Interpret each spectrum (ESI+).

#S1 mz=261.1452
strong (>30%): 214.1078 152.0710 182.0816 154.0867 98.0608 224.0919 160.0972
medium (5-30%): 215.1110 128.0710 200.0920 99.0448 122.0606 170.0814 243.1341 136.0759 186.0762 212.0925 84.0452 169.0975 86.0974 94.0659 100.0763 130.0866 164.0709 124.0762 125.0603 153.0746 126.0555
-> Best ion formula, uncertain: C11H21N2O5+. (p = 0.82). Retention time: 2.0 min.
Fragment ions: 84.0452 C4H6NO+; 86.0974 C5H12N+; 94.0659 C6H8N+; 98.0608 C5H8NO+; 99.0448 C5H7O2+; 100.0763 C5H10NO+; 122.0606 C7H8NO+; 124.0762 C7H10NO+; 125.0603 C7H9O2+; 126.0555 C6H8NO2+; 128.0710 C6H10NO2+; 130.0866 C6H12NO2+; 136.0759 C8H10NO+; 152.0710 C8H10NO2+; 154.0867 C8H12NO2+; 160.0972 C7H14NO3+; 164.0709 C9H10NO2+ (C2H11NO3 lost); 169.0975 C8H13N2O2+ (C3H8O3 lost); 170.0814 C8H12NO3+ (C3H9NO2 lost); 182.0816 C9H12NO3+ (C2H9NO2 lost); 186.0762 C8H12NO4+ (C3H9NO lost); 200.0920 C9H14NO4+ (C2H7NO lost); 212.0925 C10H14NO4+ (CH7NO lost); 214.1078 C10H16NO4+ (CH5NO lost); 243.1341 C11H19N2O4+ (H2O lost)

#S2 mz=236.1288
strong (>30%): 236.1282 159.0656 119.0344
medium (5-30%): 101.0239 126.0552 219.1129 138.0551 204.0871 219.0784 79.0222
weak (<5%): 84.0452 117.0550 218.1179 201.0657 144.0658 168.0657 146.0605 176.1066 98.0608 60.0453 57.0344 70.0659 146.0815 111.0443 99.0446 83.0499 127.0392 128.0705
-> Best ion formula, uncertain: C13H18NO3+. Retention time: 2.0 min.

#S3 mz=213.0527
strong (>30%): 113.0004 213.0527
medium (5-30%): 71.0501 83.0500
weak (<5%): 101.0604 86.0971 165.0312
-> Best ion formula, uncertain: C6H14O6P+. (p = 0.75). Retention time: 2.0 min.
Fragment ions: 71.0501 C4H7O+; 83.0500 C5H7O+; 101.0604 C5H9O2+; 113.0004 CH6O4P+; 213.0527 C6H14O6P+ (precursor)

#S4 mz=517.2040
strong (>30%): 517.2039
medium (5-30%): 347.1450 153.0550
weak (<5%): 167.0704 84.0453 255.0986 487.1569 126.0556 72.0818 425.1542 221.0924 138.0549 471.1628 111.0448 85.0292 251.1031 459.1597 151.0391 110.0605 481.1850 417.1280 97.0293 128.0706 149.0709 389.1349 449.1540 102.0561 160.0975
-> Ion C22H33N2O12+, likely [M+H]+ of C22H32N2O12; structure open. (p = 0.74). Retention time: 2.1 min.
Possible structures for C22H32N2O12 [M+H]+ (probability): COC1=C(NC(CCC(NC2=C(OC)C(=O)CC(O)(CO)C2)C(=O)O)C(=O)O)CC(O)(CO)CC1=O (in silico), p=0.12; none of these, p=0.88
Fragment ions: 72.0818 C4H10N+; 84.0453 C4H6NO+; 85.0292 C4H5O2+; 97.0293 C5H5O2+; 102.0561 C4H8NO2+; 110.0605 C6H8NO+; 111.0448 C6H7O2+; 126.0556 C6H8NO2+; 128.0706 C6H10NO2+; 138.0549 C7H8NO2+; 149.0709 C8H9N2O+; 151.0391 C8H7O3+; 153.0550 C8H9O3+; 160.0975 C7H14NO3+; 167.0704 C9H11O3+; 221.0924 C11H13N2O3+; 251.1031 C12H15N2O4+; 255.0986 C11H15N2O5+; 347.1450 C14H23N2O8+; 389.1349 C19H21N2O7+; 417.1280 C17H23NO11+•; 425.1542 C16H27NO12+•; 449.1540 C18H27NO12+•; 459.1597 C19H27N2O11+ (C3H6O lost); 471.1628 C20H27N2O11+ (C2H6O lost); 481.1850 C22H29N2O10+ (2 H2O lost); 487.1569 C20H27N2O12+ (C2H6 lost); 517.2039 C22H33N2O12+ (precursor)

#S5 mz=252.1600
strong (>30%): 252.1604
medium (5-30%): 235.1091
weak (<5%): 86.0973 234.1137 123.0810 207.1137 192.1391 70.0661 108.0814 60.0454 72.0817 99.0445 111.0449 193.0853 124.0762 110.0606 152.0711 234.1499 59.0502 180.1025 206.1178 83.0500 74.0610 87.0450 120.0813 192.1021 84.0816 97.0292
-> Best ion formula, uncertain: C14H22NO3+. (p = 0.57). Retention time: 2.1 min.
Fragment ions: 59.0502 C3H7O+; 60.0454 C2H6NO+; 70.0661 C4H8N+; 72.0817 C4H10N+; 74.0610 C3H8NO+; 83.0500 C5H7O+; 84.0816 C5H10N+; 86.0973 C5H12N+; 87.0450 C4H7O2+; 97.0292 C5H5O2+; 99.0445 C5H7O2+; 108.0814 C7H10N+; 110.0606 C6H8NO+; 111.0449 C6H7O2+; 120.0813 C8H10N+; 124.0762 C7H10NO+; 152.0711 C8H10NO2+; 180.1025 C10H14NO2+ (C4H8O lost); 192.1021 C11H14NO2+ (C3H8O lost); 192.1391 C12H18NO+ (C2H4O2 lost); 206.1178 C12H16NO2+ (C2H6O lost); 234.1499 C14H20NO2+ (H2O lost); 252.1604 C14H22NO3+ (precursor)

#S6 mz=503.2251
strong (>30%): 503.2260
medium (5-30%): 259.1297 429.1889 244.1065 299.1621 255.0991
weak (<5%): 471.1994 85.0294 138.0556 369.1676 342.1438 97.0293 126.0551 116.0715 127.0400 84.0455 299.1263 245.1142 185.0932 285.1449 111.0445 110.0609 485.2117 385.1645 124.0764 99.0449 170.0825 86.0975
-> Neutral losses: CH4O to 471.1994. Fragments with one fitting formula: 170.0825 C8H12NO3+, 127.0400 C6H7O3+, 116.0715 C5H10NO2+, 99.0449 C5H7O2+, 97.0293 C5H5O2+, 86.0975 C5H12N+, 85.0294 C4H5O2+, 84.0455 C4H6NO+. Tentative formulas, best first: C22H35N2O11+ (score 0.46, explains 100%). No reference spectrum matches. Retention time: 2.1 min.

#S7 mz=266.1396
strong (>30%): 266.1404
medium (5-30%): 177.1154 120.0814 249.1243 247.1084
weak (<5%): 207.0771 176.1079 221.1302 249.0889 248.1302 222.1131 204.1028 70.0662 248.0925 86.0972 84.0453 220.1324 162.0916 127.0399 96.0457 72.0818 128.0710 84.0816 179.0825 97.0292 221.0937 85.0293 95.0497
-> Best ion formula, uncertain: C14H20NO4+. (p = 0.87). Retention time: 2.2 min.
Fragment ions: 70.0662 C4H8N+; 72.0818 C4H10N+; 84.0453 C4H6NO+; 84.0816 C5H10N+; 85.0293 C4H5O2+; 86.0972 C5H12N+; 95.0497 C6H7O+; 96.0457 C5H6NO+; 97.0292 C5H5O2+; 120.0814 C8H10N+; 127.0399 C6H7O3+; 128.0710 C6H10NO2+; 162.0916 C10H12NO+; 176.1079 C11H14NO+ (C3H6O3 lost); 177.1154 C11H15NO+•; 204.1028 C12H14NO2+ (C2H6O2 lost); 222.1131 C12H16NO3+ (C2H4O lost); 248.1302 C14H18NO3+ (H2O lost); 266.1404 C14H20NO4+ (precursor)

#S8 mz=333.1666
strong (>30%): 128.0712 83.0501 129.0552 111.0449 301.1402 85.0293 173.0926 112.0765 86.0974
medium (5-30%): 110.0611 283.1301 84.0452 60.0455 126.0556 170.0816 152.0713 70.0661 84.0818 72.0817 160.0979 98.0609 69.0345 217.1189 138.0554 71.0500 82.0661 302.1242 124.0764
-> Ion C14H25N2O7+, likely [M+H]+ of C14H24N2O7; structure open. (p = 0.72). Retention time: 2.2 min.
Fragment ions: 60.0455 C2H6NO+; 69.0345 C4H5O+; 70.0661 C4H8N+; 71.0500 C4H7O+; 72.0817 C4H10N+; 82.0661 C5H8N+; 83.0501 C5H7O+; 84.0452 C4H6NO+; 84.0818 C5H10N+; 85.0293 C4H5O2+; 86.0974 C5H12N+; 98.0609 C5H8NO+; 110.0611 C6H8NO+; 111.0449 C6H7O2+; 112.0765 C6H10NO+; 124.0764 C7H10NO+; 126.0556 C6H8NO2+; 128.0712 C6H10NO2+; 129.0552 C6H9O3+; 138.0554 C7H8NO2+; 152.0713 C8H10NO2+; 160.0979 C7H14NO3+; 170.0816 C8H12NO3+; 173.0926 C7H13N2O3+; 217.1189 C9H17N2O4+; 283.1301 C13H19N2O5+ (CH6O2 lost); 301.1402 C13H21N2O6+ (CH4O lost); 302.1242 C13H20NO7+ (CH5N lost)

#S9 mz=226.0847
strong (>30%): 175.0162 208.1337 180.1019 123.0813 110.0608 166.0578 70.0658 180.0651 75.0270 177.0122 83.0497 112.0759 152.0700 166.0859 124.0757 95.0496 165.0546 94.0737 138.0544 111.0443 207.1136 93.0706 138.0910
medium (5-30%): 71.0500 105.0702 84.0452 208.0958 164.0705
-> Fragments with one fitting formula: 105.0702 C8H9+, 93.0706 C7H9+, 84.0452 C4H6NO+, 71.0500 C4H7O+, 70.0658 C4H8N+. No confident formula. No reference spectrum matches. Retention time: 2.2 min.

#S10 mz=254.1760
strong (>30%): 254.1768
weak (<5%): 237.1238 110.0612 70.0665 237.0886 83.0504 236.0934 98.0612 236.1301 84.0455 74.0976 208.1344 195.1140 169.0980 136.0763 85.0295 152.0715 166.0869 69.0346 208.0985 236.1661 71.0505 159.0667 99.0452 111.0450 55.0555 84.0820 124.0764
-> Ion C14H24NO3+, likely [M+H]+ of C14H23NO3; structure open. (p = 0.73). Retention time: 2.2 min.
Fragment ions: 55.0555 C4H7+; 69.0346 C4H5O+; 70.0665 C4H8N+; 71.0505 C4H7O+; 74.0976 C4H12N+; 83.0504 C5H7O+; 84.0455 C4H6NO+; 84.0820 C5H10N+; 85.0295 C4H5O2+; 98.0612 C5H8NO+; 99.0452 C5H7O2+; 110.0612 C6H8NO+; 111.0450 C6H7O2+; 124.0764 C7H10NO+; 136.0763 C8H10NO+; 152.0715 C8H10NO2+; 166.0869 C9H12NO2+ (C5H12O lost); 208.1344 C12H18NO2+ (C2H6O lost); 236.1661 C14H22NO2+ (H2O lost); 254.1768 C14H24NO3+ (precursor)

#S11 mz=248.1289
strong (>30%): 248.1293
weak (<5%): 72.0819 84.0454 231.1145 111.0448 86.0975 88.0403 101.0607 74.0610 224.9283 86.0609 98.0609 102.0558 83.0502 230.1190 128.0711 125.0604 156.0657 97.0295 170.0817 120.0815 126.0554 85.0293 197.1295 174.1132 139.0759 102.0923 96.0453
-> Ion C14H18NO3+, likely [M+H]+ of C14H17NO3; structure open. (p = 0.83). Retention time: 2.3 min.
Fragment ions: 72.0819 C4H10N+; 74.0610 C3H8NO+; 83.0502 C5H7O+; 84.0454 C4H6NO+; 85.0293 C4H5O2+; 86.0609 C4H8NO+; 86.0975 C5H12N+; 88.0403 C3H6NO2+; 96.0453 C5H6NO+; 97.0295 C5H5O2+; 98.0609 C5H8NO+; 101.0607 C5H9O2+; 102.0558 C4H8NO2+; 102.0923 C5H12NO+; 111.0448 C6H7O2+; 120.0815 C8H10N+; 125.0604 C7H9O2+; 126.0554 C6H8NO2+; 128.0711 C6H10NO2+; 139.0759 C8H11O2+; 156.0657 C7H10NO3+ (C7H8 lost); 170.0817 C8H12NO3+ (C6H6 lost); 230.1190 C14H16NO2+ (H2O lost); 248.1293 C14H18NO3+ (precursor)

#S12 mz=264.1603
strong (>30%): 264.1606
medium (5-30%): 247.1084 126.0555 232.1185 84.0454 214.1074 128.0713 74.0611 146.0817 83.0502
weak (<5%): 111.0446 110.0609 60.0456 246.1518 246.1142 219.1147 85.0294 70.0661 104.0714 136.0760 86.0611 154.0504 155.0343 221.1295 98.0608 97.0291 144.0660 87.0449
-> Ion formula C15H22NO3+; adduct and structure open. (p = 0.98). Retention time: 2.3 min.
Fragment ions: 60.0456 C2H6NO+; 70.0661 C4H8N+; 74.0611 C3H8NO+; 83.0502 C5H7O+; 84.0454 C4H6NO+; 85.0294 C4H5O2+; 86.0611 C4H8NO+; 87.0449 C4H7O2+; 97.0291 C5H5O2+; 98.0608 C5H8NO+; 104.0714 C4H10NO2+; 110.0609 C6H8NO+; 111.0446 C6H7O2+; 126.0555 C6H8NO2+; 128.0713 C6H10NO2+; 136.0760 C8H10NO+; 144.0660 C6H10NO3+; 146.0817 C6H12NO3+; 154.0504 C7H8NO3+; 264.1606 C15H22NO3+ (precursor)

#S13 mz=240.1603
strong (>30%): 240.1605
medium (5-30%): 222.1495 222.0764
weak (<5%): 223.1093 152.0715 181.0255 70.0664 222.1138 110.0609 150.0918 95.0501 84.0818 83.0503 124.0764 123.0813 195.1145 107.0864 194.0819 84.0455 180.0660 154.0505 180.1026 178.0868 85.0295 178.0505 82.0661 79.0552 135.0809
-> Ion C13H22NO3+, likely [M+H]+ of C13H21NO3; structure open. (p = 0.85). Retention time: 2.3 min.
Possible structures for C13H21NO3 [M+H]+ (probability): isoetharine, CCC(NC(C)C)C(O)c1ccc(O)c(O)c1, p=0.06; CC(O)CCCCN1C(=O)C2C(C1=O)C2(C)C, p=0.04; none of these, p=0.90
Fragment ions: 70.0664 C4H8N+; 79.0552 C6H7+; 82.0661 C5H8N+; 83.0503 C5H7O+; 84.0455 C4H6NO+; 84.0818 C5H10N+; 85.0295 C4H5O2+; 95.0501 C6H7O+; 107.0864 C8H11+; 110.0609 C6H8NO+; 124.0764 C7H10NO+; 135.0809 C9H11O+; 150.0918 C9H12NO+ (C4H10O2 lost); 152.0715 C8H10NO2+ (C5H12O lost); 154.0505 C7H8NO3+ (C6H14 lost); 178.0868 C10H12NO2+ (C3H10O lost); 180.1026 C10H14NO2+ (C3H8O lost); 222.1495 C13H20NO2+ (H2O lost); 240.1605 C13H22NO3+ (precursor)

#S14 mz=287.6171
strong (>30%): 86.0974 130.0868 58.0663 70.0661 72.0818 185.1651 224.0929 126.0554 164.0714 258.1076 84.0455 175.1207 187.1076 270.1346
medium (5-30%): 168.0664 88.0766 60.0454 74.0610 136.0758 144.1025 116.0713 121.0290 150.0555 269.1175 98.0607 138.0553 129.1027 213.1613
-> Fragments with one fitting formula: 86.0974 C5H12N+, 84.0455 C4H6NO+, 74.0610 C3H8NO+, 72.0818 C4H10N+, 70.0661 C4H8N+, 60.0454 C2H6NO+, 58.0663 C3H8N+. No confident formula. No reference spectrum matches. Retention time: 2.3 min.

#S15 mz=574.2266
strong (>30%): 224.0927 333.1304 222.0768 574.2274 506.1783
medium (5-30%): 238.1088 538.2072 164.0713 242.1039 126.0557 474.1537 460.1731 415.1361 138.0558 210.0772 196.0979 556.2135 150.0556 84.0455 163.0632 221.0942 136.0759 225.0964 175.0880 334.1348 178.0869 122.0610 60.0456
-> Neutral losses: 2 H2O to 538.2072. Tentative formulas, best first: C36H32NO6+ (score 0.53, explains 97%). Under C36H32NO6+: main product ions: 556.2135 C36H30NO5+, 538.2072 C36H28NO4+, 506.1783 C35H24NO3+, 474.1537 C34H20NO2+, 460.1731 C34H22NO+, 415.1361 C29H19O3+, 333.1304 C25H17O+, 242.1039 C11H16NO5+, 238.1088 C12H16NO4+, 224.0927 C11H14NO4+, 222.0768 C11H12NO4+, 210.0772 C10H12NO4+, 196.0979 C10H14NO3+, 178.0869 C10H12NO2+, 164.0713 C9H10NO2+, 150.0556 C8H8NO2+, 138.0558 C7H8NO2+, 136.0759 C8H10NO+, 126.0557 C6H8NO2+, 122.0610 C7H8NO+, 84.0455 C4H6NO+, 60.0456 C2H6NO+. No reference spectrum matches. Retention time: 2.3 min.

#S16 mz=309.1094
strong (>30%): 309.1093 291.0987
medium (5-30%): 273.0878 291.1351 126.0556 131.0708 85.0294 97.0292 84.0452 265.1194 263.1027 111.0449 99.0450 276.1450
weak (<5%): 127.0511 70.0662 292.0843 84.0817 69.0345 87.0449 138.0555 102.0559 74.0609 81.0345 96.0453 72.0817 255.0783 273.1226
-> Ion C14H17N2O6+, likely [M+H]+ of C14H16N2O6; structure open. (p = 0.86). Retention time: 2.4 min.
Possible structures for C14H16N2O6 [M+H]+ (probability): Indicaxanthin, O=C([O-])C1=CC(=CC=[N+]2CCCC2C(=O)O)CC(C(=O)O)N1, p=0.39; none of these, p=0.61
Fragment ions: 69.0345 C4H5O+; 70.0662 C4H8N+; 72.0817 C4H10N+; 74.0609 C3H8NO+; 81.0345 C5H5O+; 84.0452 C4H6NO+; 84.0817 C5H10N+; 85.0294 C4H5O2+; 87.0449 C4H7O2+; 96.0453 C5H6NO+; 97.0292 C5H5O2+; 99.0450 C5H7O2+; 102.0559 C4H8NO2+; 111.0449 C6H7O2+; 126.0556 C6H8NO2+; 127.0511 C5H7N2O2+; 131.0708 C6H11O3+; 138.0555 C7H8NO2+; 255.0783 C14H11N2O3+ (3 H2O lost); 263.1027 C13H15N2O4+ (CH2O2 lost); 265.1194 C13H17N2O4+ (CO2 lost); 273.0878 C14H13N2O4+ (2 H2O lost); 291.0987 C14H15N2O5+ (H2O lost); 292.0843 C14H14NO6+ (NH3 lost); 309.1093 C14H17N2O6+ (precursor)

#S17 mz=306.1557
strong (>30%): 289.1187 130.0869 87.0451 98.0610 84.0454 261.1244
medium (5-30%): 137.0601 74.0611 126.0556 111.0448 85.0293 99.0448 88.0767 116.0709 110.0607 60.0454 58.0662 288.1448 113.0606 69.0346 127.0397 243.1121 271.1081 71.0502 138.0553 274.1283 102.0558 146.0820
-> Ion formula C13H24NO7+; adduct and structure open. A better scan would help confirm this. (p = 0.94). Retention time: 2.4 min.
Fragment ions: 58.0662 C3H8N+; 60.0454 C2H6NO+; 69.0346 C4H5O+; 71.0502 C4H7O+; 74.0611 C3H8NO+; 84.0454 C4H6NO+; 85.0293 C4H5O2+; 87.0451 C4H7O2+; 88.0767 C4H10NO+; 98.0610 C5H8NO+; 99.0448 C5H7O2+; 102.0558 C4H8NO2+; 110.0607 C6H8NO+; 111.0448 C6H7O2+; 113.0606 C6H9O2+; 116.0709 C5H10NO2+; 126.0556 C6H8NO2+; 127.0397 C6H7O3+; 130.0869 C6H12NO2+; 137.0601 C8H9O2+; 138.0553 C7H8NO2+; 146.0820 C6H12NO3+; 243.1121 C11H17NO5+•; 274.1283 C12H20NO6+ (CH4O lost); 288.1448 C13H22NO6+ (H2O lost)

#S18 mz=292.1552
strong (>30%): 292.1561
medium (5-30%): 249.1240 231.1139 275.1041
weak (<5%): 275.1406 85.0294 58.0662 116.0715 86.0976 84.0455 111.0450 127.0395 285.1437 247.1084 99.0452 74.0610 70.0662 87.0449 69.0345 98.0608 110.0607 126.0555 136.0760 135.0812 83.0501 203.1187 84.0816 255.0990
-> Ion C16H22NO4+, likely [M+H]+ of C16H21NO4; structure open. A better scan would help confirm this. (p = 0.70). Retention time: 2.4 min.
Fragment ions: 58.0662 C3H8N+; 69.0345 C4H5O+; 70.0662 C4H8N+; 74.0610 C3H8NO+; 83.0501 C5H7O+; 84.0455 C4H6NO+; 84.0816 C5H10N+; 85.0294 C4H5O2+; 86.0976 C5H12N+; 87.0449 C4H7O2+; 98.0608 C5H8NO+; 99.0452 C5H7O2+; 110.0607 C6H8NO+; 111.0450 C6H7O2+; 116.0715 C5H10NO2+; 126.0555 C6H8NO2+; 127.0395 C6H7O3+; 135.0812 C9H11O+; 136.0760 C8H10NO+; 292.1561 C16H22NO4+ (precursor)

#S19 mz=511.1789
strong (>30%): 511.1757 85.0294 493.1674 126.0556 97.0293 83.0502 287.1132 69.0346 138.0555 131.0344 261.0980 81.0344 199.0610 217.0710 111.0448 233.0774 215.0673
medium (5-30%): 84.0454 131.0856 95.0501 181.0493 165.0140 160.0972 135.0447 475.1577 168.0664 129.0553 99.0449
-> Neutral losses: H2O to 493.1674, 2 H2O to 475.1577. Tentative formulas, best first: C19H31N2O14+ (score 0.58, explains 100%). Under C19H31N2O14+: fragments: 493.1674 C19H29N2O13+, 475.1577 C19H27N2O12+, 287.1132 C13H19O7+, 261.0980 C11H17O7+, 233.0774 C8H13N2O6+, 217.0710 C9H13O6+, 215.0673 C8H11N2O5+, 199.0610 C9H11O5+, 181.0493 C9H9O4+, 168.0664 C8H10NO3+, 165.0140 C3H5N2O6+, 160.0972 C7H14NO3+, 138.0555 C7H8NO2+, 135.0447 C8H7O2+, 131.0856 C10H11+, 131.0344 C5H7O4+, 129.0553 C6H9O3+, 126.0556 C6H8NO2+, 111.0448 C6H7O2+, 99.0449 C5H7O2+, 97.0293 C5H5O2+, 95.0501 C6H7O+, 85.0294 C4H5O2+, 84.0454 C4H6NO+, 83.0502 C5H7O+, 81.0344 C5H5O+, 69.0346 C4H5O+. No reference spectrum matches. Retention time: 2.4 min.

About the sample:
Listed for the study as a whole: Synechococcus, environmental samples
Acquired on: Q Exactive
Sample: method: Pos mode, MS2
Dataset: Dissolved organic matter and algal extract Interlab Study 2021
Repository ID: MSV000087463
